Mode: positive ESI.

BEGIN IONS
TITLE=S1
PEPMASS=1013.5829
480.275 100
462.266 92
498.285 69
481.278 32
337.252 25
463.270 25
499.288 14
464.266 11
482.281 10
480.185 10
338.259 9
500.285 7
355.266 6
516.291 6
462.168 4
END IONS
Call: Tentative composition C52H89N2O13S2+. This ion alone may not settle the call. Confidence 0.85. Elutes at 4.3 min.
Fragment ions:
462.168 = C30H24NO4+

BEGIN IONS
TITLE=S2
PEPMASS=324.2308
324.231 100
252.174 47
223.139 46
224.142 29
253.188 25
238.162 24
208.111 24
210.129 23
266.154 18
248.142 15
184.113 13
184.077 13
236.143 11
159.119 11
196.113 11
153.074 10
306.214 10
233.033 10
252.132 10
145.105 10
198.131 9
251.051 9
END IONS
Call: Tentative composition C22H30NO+. Elutes at 4.3 min.

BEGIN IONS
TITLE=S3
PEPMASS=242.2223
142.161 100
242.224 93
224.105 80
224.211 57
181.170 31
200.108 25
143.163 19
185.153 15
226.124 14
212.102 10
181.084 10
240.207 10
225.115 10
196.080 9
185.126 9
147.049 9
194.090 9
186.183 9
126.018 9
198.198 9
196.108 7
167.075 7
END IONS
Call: Tentative composition C13H28N3O+. A better scan would help confirm this. Some main peaks are unassigned, so the spectrum may be mixed. Elutes at 4.4 min.

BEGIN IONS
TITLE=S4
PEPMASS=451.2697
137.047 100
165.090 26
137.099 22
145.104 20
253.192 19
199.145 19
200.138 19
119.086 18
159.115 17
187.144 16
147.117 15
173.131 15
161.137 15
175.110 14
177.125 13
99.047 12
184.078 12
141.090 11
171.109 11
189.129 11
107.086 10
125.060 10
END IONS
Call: Low-mass fragments fit 147.117 C11H15+, 119.086 C9H11+, 107.086 C8H11+. Elutes at 4.4 min.

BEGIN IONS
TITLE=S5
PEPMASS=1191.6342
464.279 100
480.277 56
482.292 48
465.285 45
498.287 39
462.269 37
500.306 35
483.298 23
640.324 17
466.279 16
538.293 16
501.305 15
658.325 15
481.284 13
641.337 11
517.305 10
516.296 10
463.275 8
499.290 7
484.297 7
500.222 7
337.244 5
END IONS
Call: Tentative composition C60H96NaO22+. This ion alone may not settle the call. Confidence 0.65. Elutes at 4.4 min.

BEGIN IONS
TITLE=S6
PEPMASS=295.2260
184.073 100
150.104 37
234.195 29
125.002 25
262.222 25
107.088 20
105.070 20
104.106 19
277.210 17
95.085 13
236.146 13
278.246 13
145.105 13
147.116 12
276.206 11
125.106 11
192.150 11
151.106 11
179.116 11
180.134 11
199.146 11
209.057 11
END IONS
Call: Low-mass fragments fit 105.070 C8H9+, 104.106 C5H14NO+. Possible markers: 104.106 (choline). Elutes at 4.4 min.

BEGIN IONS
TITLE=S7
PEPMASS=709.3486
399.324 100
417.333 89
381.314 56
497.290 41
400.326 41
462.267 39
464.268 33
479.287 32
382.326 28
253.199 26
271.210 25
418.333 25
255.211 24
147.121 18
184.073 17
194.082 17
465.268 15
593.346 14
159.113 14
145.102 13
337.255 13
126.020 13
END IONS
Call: Tentative composition C33H57O14S+. Likely class: Steroids and steroid derivatives. Confidence 0.56. Elutes at 4.5 min.
Fragment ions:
479.287 = C23H43O10+
417.333 = C27H45O3+
399.324 = C27H43O2+
381.314 = C27H41O+
271.210 = C16H31OS+
255.211 = C19H27+
253.199 = C16H29S+
147.121 = C8H19S+
145.102 = C11H13+

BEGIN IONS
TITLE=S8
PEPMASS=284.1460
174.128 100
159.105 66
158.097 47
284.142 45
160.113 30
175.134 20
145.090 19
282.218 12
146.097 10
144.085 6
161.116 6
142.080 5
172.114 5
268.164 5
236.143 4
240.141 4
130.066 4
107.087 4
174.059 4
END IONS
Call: Tentative composition C18H22NS+. Confidence 0.51. Elutes at 4.6 min.
Fragment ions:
236.143 = C17H18N+
174.128 = C12H16N+
160.113 = C11H14N+
158.097 = C11H12N+
146.097 = C10H12N+
144.085 = C7H14NS+
130.066 = C9H8N+

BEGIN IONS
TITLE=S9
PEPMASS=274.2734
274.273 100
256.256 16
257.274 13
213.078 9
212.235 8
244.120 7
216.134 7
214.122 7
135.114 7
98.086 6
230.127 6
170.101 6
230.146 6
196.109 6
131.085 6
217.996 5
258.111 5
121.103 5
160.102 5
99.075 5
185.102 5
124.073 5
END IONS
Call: Tentative composition C16H36NO2+. Elutes at 4.8 min.

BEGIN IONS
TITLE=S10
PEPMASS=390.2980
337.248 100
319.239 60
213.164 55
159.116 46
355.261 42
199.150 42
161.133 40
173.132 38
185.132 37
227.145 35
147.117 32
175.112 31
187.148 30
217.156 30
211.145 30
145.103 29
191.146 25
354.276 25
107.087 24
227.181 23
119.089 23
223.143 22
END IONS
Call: Composition C24H40NO3+; not identified further. Elutes at 4.8 min.

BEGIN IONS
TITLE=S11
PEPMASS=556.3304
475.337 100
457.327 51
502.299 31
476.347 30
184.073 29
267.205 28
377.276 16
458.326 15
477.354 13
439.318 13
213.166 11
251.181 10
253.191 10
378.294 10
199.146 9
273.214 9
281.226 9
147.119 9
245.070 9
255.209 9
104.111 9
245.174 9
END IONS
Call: [M+H-H2O]+ of C29H51NO8S; a weak lead is CC(CCC(O)C(C)C(=O)NCCS(=O)(=O)O)C1CCC2C3C(O)CC4CC(O)CCC4(C)C3CC(O)C12C or something close to it. Likely class: Steroids and steroid derivatives. A better scan would help confirm this. Confidence 0.64. Elutes at 4.8 min.
Fragment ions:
502.299 = C29H44NO4S+
477.354 = C29H49O5+
475.337 = C29H47O5+
457.327 = C29H45O4+
281.226 = C21H29+
255.209 = C19H27+
245.174 = C13H25O4+
245.070 = C7H17O7S+
213.166 = C13H25S+
199.146 = C15H19+
147.119 = C8H19S+

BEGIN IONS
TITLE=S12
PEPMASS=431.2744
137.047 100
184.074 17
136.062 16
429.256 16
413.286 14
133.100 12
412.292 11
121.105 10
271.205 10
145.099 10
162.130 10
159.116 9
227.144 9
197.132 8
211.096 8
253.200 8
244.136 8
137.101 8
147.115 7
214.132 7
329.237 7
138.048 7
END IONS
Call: Tentative composition C24H40NaO5+. A better scan would help confirm this. Elutes at 5.0 min.

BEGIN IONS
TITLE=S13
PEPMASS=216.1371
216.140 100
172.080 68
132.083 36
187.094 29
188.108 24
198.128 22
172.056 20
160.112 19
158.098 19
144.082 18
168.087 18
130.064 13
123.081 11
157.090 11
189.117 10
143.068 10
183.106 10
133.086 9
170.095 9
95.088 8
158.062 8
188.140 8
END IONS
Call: Composition C14H18NO+; not identified further. A better scan would help confirm this. Elutes at 5.1 min.

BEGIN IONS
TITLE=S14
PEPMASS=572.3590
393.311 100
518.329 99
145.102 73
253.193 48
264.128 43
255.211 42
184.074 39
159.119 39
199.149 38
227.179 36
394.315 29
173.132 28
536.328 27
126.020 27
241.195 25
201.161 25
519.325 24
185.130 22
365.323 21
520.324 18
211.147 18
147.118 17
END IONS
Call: Precursor loses 3 H2O to 518.329. Low-mass fragments fit 147.118 C11H15+. Elutes at 5.1 min.

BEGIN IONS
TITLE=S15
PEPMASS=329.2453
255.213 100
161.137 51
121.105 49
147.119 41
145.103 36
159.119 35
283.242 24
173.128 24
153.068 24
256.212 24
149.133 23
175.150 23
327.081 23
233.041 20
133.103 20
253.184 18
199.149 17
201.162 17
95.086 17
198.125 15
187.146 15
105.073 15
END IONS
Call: Tentative composition C22H33O2+. A better scan would help confirm this. Some main peaks are unassigned, so the spectrum may be mixed. Elutes at 5.1 min.

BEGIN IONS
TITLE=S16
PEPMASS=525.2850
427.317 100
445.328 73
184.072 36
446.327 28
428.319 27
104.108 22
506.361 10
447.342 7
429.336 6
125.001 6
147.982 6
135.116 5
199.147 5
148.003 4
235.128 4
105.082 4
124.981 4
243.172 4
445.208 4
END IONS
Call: Precursor loses SO3 to 445.328. Low-mass fragments fit 104.108 C5H14NO+. Possible markers: 104.108 (choline). Elutes at 5.1 min.

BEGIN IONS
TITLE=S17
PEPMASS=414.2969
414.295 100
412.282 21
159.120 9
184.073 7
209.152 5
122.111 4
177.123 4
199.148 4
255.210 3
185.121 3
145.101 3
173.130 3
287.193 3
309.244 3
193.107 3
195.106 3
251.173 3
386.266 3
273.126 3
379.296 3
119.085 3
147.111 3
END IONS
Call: Precursor loses C2H4 to 386.266. Low-mass fragments fit 145.101 C11H13+. Elutes at 5.2 min.

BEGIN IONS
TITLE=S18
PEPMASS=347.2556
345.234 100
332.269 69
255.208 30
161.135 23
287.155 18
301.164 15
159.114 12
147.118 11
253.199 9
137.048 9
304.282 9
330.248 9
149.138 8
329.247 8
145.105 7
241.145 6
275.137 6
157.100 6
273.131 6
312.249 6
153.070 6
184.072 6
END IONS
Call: Composition C22H35O3+; not identified further. A better scan would help confirm this. Some main peaks are unassigned, so the spectrum may be mixed. Elutes at 5.2 min.

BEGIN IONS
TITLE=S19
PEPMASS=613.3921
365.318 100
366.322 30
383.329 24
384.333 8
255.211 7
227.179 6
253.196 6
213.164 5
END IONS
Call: Likely formula C33H56O10 ([M+H]+, ion C33H57O10+). Some main peaks are unassigned, so the spectrum may be mixed. Elutes at 5.2 min.

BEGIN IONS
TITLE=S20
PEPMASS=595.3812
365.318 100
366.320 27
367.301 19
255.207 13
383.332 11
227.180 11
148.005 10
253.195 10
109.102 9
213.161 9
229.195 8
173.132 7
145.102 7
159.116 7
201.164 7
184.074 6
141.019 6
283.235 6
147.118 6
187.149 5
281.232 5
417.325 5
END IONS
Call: Tentative composition C33H55O9+. Likely class: Steroids and steroid derivatives. Confidence 0.69. Elutes at 5.2 min.
Structure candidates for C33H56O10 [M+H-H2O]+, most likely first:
cholestane-3,7,12,25-tetrol-3-glucuronide, CC(CCCC(C)(C)O)C1CCC2C3C(O)CC4CC(OC5OC(C(=O)O)C(O)C(O)C5O)CCC4(C)C3CC(O)C12C 0.35
CC(C)CC(CC(C)C1CCC2C3C(O)CC4CC(O)CCC4(C)C3CC(O)C12C)OC1OC(C(=O)O)C(O)C(O)C1O 0.04
other 0.61
Fragment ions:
383.332 = C27H43O+
367.301 = C26H39O+
365.318 = C27H41+
253.195 = C19H25+
229.195 = C17H25+
227.180 = C17H23+
201.164 = C15H21+
187.149 = C14H19+
173.132 = C13H17+
159.116 = C12H15+
145.102 = C11H13+
141.019 = C6H5O4+
109.102 = C8H13+

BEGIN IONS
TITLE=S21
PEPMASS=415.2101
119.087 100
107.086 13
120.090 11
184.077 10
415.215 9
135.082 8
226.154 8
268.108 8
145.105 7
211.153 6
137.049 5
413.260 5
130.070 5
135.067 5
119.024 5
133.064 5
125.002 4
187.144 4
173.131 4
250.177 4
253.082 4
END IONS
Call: Likely formula C24H30O6 ([M+H]+, ion C24H31O6+). Some main peaks are unassigned, so the spectrum may be mixed. Elutes at 5.4 min.

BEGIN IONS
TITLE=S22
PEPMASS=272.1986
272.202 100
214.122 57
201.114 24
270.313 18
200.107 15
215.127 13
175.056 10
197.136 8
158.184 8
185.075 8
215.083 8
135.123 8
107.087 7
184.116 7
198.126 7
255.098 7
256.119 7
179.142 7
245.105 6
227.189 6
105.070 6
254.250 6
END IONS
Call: Tentative composition C18H26NO+. A better scan would help confirm this. Elutes at 5.4 min.

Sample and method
Source given for the study: animalia
MS platform: maXis
Preparation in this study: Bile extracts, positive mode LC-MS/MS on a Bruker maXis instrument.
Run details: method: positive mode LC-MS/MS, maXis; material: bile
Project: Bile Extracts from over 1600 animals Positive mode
